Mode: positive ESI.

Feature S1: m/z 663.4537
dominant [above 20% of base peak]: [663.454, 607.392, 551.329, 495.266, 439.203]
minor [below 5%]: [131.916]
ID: [M+H]+ of C42H63O4P, probably Tris(2,4-di-tert-butylphenyl)phosphate, CC(C)(C)c1ccc(OP(=O)(Oc2ccc(C(C)(C)C)cc2C(C)(C)C)Oc2ccc(C(C)(C)C)cc2C(C)(C)C)c(C(C)(C)C)c1. Elutes at 31.1 min.

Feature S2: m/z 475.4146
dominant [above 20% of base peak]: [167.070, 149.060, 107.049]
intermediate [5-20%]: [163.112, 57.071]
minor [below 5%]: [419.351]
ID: Likely octadecyl 3-(3-tert-butyl-4-hydroxyphenyl)propanoate, CCCCCCCCCCCCCCCCCCOC(=O)CCc1ccc(O)c(C(C)(C)C)c1 or a close isomer (C31H54O3, [M+H]+). Class: Fatty Acyls. Confidence 0.71. Elutes at 31.1 min.
Candidates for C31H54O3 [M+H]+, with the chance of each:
octadecyl 3-(3-tert-butyl-4-hydroxyphenyl)propanoate, CCCCCCCCCCCCCCCCCCOC(=O)CCc1ccc(O)c(C(C)(C)C)c1 (0.71)
tetradecyl 3-(3,5-ditert-butyl-4-hydroxyphenyl)propanoate, CCCCCCCCCCCCCCOC(=O)CCc1cc(C(C)(C)C)c(O)c(C(C)(C)C)c1 (0.04)
other (0.25)
Peak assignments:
57.071 C4H9+
107.049 C7H7O+
149.060 C9H9O2+
163.112 C11H15O+
167.070 C9H11O3+

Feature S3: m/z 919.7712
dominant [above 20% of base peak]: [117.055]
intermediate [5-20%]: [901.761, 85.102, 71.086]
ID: Fragments with one fitting formula: 117.055 C5H9O3+, 85.102 C6H13+, 71.086 C5H11+. Elutes at 31.1 min.

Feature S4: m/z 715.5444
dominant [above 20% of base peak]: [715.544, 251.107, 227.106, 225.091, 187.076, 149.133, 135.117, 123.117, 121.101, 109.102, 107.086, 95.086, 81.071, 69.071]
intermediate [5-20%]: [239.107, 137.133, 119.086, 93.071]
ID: Tentative composition C51H71O2+. Confidence 0.63. Elutes at 31.1 min.
Peak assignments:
69.071 C5H9+
81.071 C6H9+
93.071 C7H9+
95.086 C7H11+
107.086 C8H11+
109.102 C8H13+
119.086 C9H11+
121.101 C9H13+
123.117 C9H15+
135.117 C10H15+
137.133 C10H17+
149.133 C11H17+
187.076 C12H11O2+
251.107 C17H15O2+
715.544 precursor

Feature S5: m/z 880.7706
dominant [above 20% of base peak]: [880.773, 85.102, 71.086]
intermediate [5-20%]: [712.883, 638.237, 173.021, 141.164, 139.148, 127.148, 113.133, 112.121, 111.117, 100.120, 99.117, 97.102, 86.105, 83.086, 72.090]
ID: Fragments with one fitting formula: 139.148 C10H19+, 127.148 C9H19+, 113.133 C8H17+, 99.117 C7H15+, 97.102 C7H13+, 85.102 C6H13+, 83.086 C6H11+, 71.086 C5H11+. Elutes at 31.2 min.

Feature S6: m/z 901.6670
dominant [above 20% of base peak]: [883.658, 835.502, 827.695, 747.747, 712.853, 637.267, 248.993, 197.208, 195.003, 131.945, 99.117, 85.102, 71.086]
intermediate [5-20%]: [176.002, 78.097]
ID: Tentative composition C47H99O11P2+. This scan alone may not settle the call. Elutes at 31.2 min.

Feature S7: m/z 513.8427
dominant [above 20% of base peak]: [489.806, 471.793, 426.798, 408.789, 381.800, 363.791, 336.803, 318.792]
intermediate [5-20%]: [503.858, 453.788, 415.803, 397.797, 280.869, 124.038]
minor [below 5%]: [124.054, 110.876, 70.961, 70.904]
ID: Reads as inorganic or metal-containing ion. Confidence 0.80. Elutes at 31.3 min.

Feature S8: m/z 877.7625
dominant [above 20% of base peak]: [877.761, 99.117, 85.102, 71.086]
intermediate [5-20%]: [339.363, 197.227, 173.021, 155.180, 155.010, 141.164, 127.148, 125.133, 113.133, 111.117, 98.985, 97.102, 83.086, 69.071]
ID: Fragments with one fitting formula: 127.148 C9H19+, 125.133 C9H17+, 113.133 C8H17+, 111.117 C8H15+, 99.117 C7H15+, 97.102 C7H13+, 85.102 C6H13+, 83.086 C6H11+, 71.086 C5H11+, 69.071 C5H9+. Elutes at 31.3 min.

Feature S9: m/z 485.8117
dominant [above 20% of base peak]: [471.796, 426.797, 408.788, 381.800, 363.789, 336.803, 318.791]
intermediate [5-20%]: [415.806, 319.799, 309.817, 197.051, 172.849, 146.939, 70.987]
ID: Reads as inorganic or metal-containing ion. Confidence 0.80. Elutes at 31.4 min.

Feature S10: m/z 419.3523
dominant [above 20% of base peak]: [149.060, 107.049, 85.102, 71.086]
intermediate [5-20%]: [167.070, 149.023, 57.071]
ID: Likely formula C27H46O3 ([M+H]+, ion C27H47O3+). Confidence 0.99. Elutes at 31.4 min.
Candidates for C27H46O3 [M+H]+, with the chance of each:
octadecyl 3-(4-hydroxyphenyl)propanoate, CCCCCCCCCCCCCCCCCCOC(=O)CCc1ccc(O)cc1 (0.29)
other (0.71)
Peak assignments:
57.071 C4H9+
71.086 C5H11+
85.102 C6H13+
107.049 C7H7O+
149.060 C9H9O2+
167.070 C9H11O3+

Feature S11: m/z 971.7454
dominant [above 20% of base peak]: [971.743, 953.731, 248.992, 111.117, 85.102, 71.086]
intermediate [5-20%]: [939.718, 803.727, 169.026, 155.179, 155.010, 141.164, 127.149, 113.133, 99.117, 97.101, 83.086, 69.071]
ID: Fragments with one fitting formula: 169.026 C6H5N2O4+, 127.149 C9H19+, 113.133 C8H17+, 111.117 C8H15+, 99.117 C7H15+, 97.101 C7H13+, 85.102 C6H13+, 83.086 C6H11+, 71.086 C5H11+, 69.071 C5H9+. Elutes at 31.5 min.

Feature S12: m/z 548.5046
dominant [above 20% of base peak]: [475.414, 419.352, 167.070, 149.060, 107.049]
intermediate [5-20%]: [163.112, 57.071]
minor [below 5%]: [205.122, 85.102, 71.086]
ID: Likely Irganox 1076, CCCCCCCCCCCCCCCCCCOC(=O)CCc1cc(C(C)(C)C)c(O)c(C(C)(C)C)c1 or a close isomer (C35H62O3, [M+NH4]+). Class: Fatty Acyls. Confidence 0.73. Elutes at 31.6 min.
Candidates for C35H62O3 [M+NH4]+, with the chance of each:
Irganox 1076, CCCCCCCCCCCCCCCCCCOC(=O)CCc1cc(C(C)(C)C)c(O)c(C(C)(C)C)c1 (0.73)
octadecyl 3-(2,3-ditert-butyl-4-hydroxyphenyl)propanoate, CCCCCCCCCCCCCCCCCCOC(=O)CCc1ccc(O)c(C(C)(C)C)c1C(C)(C)C (0.05)
other (0.22)
Peak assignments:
57.071 C4H9+
71.086 C5H11+
85.102 C6H13+
107.049 C7H7O+
149.060 C9H9O2+
163.112 C11H15O+
167.070 C9H11O3+
205.122 C13H17O2+

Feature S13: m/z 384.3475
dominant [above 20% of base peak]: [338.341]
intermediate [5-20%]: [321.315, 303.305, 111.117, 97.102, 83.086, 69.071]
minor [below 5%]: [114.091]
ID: Ion formula C23H46NO3+; adduct and structure open. Elutes at 31.6 min.

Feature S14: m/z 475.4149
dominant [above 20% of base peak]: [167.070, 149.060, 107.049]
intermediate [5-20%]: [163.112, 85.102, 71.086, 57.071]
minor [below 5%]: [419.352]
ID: Likely octadecyl 3-(3-tert-butyl-4-hydroxyphenyl)propanoate, CCCCCCCCCCCCCCCCCCOC(=O)CCc1ccc(O)c(C(C)(C)C)c1 or a close isomer (C31H54O3, [M+H]+). Class: Fatty Acyls. Confidence 0.71. Elutes at 31.6 min.
Candidates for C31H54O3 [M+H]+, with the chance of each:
octadecyl 3-(3-tert-butyl-4-hydroxyphenyl)propanoate, CCCCCCCCCCCCCCCCCCOC(=O)CCc1ccc(O)c(C(C)(C)C)c1 (0.71)
tetradecyl 3-(3,5-ditert-butyl-4-hydroxyphenyl)propanoate, CCCCCCCCCCCCCCOC(=O)CCc1cc(C(C)(C)C)c(O)c(C(C)(C)C)c1 (0.04)
other (0.25)
Peak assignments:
57.071 C4H9+
71.086 C5H11+
85.102 C6H13+
107.049 C7H7O+
149.060 C9H9O2+
163.112 C11H15O+
167.070 C9H11O3+

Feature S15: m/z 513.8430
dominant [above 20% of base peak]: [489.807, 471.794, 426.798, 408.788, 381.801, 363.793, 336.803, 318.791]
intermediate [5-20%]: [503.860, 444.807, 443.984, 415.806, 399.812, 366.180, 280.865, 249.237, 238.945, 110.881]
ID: Reads as inorganic or metal-containing ion. Confidence 0.80. Elutes at 31.7 min.

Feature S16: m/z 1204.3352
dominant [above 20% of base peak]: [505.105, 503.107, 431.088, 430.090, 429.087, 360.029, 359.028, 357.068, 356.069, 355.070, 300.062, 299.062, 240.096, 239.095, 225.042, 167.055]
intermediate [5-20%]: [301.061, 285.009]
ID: Reads as siloxane background ion. Confidence 0.95. Elutes at 31.7 min.

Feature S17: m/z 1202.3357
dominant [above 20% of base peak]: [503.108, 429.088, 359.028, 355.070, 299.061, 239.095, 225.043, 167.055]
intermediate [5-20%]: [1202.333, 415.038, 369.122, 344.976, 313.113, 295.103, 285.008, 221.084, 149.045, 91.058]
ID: Reads as siloxane background ion. Confidence 0.95. Elutes at 31.7 min.

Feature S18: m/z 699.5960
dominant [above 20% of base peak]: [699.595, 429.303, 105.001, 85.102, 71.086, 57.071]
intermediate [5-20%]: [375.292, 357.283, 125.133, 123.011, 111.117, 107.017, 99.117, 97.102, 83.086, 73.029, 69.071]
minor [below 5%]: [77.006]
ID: Likely formula C42H82O5S ([M+H]+, ion C42H83O5S+). Class: Carboxylic acids and derivatives. Confidence 0.87. Elutes at 31.7 min.
Candidates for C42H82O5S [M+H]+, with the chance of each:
octadecyl 3-(3-octadecoxy-3-oxopropyl)sulfinylpropanoate, CCCCCCCCCCCCCCCCCCOC(=O)CCS(=O)CCC(=O)OCCCCCCCCCCCCCCCCCC (0.30)
CC(C)CCCCCCCCCCCCCCCOC(=O)CC[S+]([O-])CCC(=O)OCCCCCCCCCCCCCCCC(C)C (in silico) (0.03)
other (0.67)
Peak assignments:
57.071 C4H9+
69.071 C5H9+
71.086 C5H11+
73.029 C3H5O2+
77.006 C2H5OS+
83.086 C6H11+
85.102 C6H13+
97.102 C7H13+
99.117 C7H15+
105.001 C3H5O2S+
107.017 C3H7O2S+
111.117 C8H15+
123.011 C3H7O3S+
125.133 C9H17+
357.283 C21H41O2S+
375.292 C24H39O3+
699.595 precursor

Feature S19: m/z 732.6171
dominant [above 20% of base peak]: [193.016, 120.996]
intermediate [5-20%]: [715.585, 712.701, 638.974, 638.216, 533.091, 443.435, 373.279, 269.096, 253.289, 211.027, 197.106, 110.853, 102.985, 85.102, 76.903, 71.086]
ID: Fragments with one fitting formula: 85.102 C6H13+, 71.086 C5H11+. Elutes at 31.8 min.

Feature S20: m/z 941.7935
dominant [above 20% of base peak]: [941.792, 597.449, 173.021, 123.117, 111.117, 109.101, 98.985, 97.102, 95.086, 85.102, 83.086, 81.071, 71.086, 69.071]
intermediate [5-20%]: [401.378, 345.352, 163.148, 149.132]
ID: Fragments with one fitting formula: 123.117 C9H15+, 111.117 C8H15+, 109.101 C8H13+, 97.102 C7H13+, 95.086 C7H11+, 85.102 C6H13+, 83.086 C6H11+, 81.071 C6H9+, 71.086 C5H11+, 69.071 C5H9+. Elutes at 31.8 min.

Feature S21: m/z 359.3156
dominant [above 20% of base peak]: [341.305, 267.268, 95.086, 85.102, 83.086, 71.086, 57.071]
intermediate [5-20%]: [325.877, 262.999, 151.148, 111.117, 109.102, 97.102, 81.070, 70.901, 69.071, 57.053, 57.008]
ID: Likely the lipid MG 18:0 (C21H42O4, [M+H]+). Confidence 0.74. Elutes at 31.9 min.
Peak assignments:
57.071 C4H9+
69.071 C5H9+
71.086 C5H11+
81.070 C6H9+
83.086 C6H11+
85.102 C6H13+
95.086 C7H11+
97.102 C7H13+
109.102 C8H13+
111.117 C8H15+
151.148 C11H19+

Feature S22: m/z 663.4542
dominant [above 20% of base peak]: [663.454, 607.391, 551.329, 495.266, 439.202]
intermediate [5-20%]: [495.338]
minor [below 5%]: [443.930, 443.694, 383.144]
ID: [M+H]+ of C42H63O4P, probably Tris(2,4-di-tert-butylphenyl)phosphate, CC(C)(C)c1ccc(OP(=O)(Oc2ccc(C(C)(C)C)cc2C(C)(C)C)Oc2ccc(C(C)(C)C)cc2C(C)(C)C)c(C(C)(C)C)c1. Elutes at 31.9 min.

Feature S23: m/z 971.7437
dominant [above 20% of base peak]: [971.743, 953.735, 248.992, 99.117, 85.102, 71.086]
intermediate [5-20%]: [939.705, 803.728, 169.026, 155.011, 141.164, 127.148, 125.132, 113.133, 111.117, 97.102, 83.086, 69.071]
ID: Neutral losses: H2O to 953.735. Fragments with one fitting formula: 169.026 C6H5N2O4+, 113.133 C8H17+, 111.117 C8H15+, 99.117 C7H15+, 97.102 C7H13+, 85.102 C6H13+, 83.086 C6H11+, 71.086 C5H11+, 69.071 C5H9+. Elutes at 32.0 min.

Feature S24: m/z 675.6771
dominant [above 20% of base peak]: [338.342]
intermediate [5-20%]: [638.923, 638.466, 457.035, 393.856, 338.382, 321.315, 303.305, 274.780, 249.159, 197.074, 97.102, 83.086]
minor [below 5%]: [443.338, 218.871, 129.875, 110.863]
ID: The ion at 338.342 would be the monomer if this is a proton-bound dimer. Fragments with one fitting formula: 97.102 C7H13+, 83.086 C6H11+. Elutes at 32.0 min.

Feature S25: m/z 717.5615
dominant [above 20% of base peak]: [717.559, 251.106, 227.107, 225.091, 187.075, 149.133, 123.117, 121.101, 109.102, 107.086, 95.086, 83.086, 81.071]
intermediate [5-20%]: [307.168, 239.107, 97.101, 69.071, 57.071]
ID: Likely formula C51H72O2 ([M+H]+, ion C51H73O2+). Class: Prenol lipids. Confidence 0.82. Elutes at 32.2 min.
Candidates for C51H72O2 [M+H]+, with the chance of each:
MK-8, CC(C)=CCCC(C)=CCCC(C)=CCCC(C)=CCCC(C)=CCCC(C)=CCCC(C)=CCCC(C)=CCC1=C(C)C(=O)c2ccccc2C1=O (0.10)
CCC(C)=CCCC(C)=CCCC(C)=CCCC(C)=CCCC(C)=CCCC(C)=CCCC(C)=CCCC(C)=CCC1=CC(=O)c2ccccc2C1=O (0.10)
other (0.80)
Peak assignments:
57.071 C4H9+
69.071 C5H9+
81.071 C6H9+
83.086 C6H11+
95.086 C7H11+
97.101 C7H13+
107.086 C8H11+
109.102 C8H13+
121.101 C9H13+
123.117 C9H15+
149.133 C11H17+
187.075 C12H11O2+
227.107 C15H15O2+
717.559 precursor

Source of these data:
Species: Natronolimnobius innermongolicus
Acquired on: Q Exactive
Material: archaeal cells, intact polar lipids
Strain: JCM 12255
Project: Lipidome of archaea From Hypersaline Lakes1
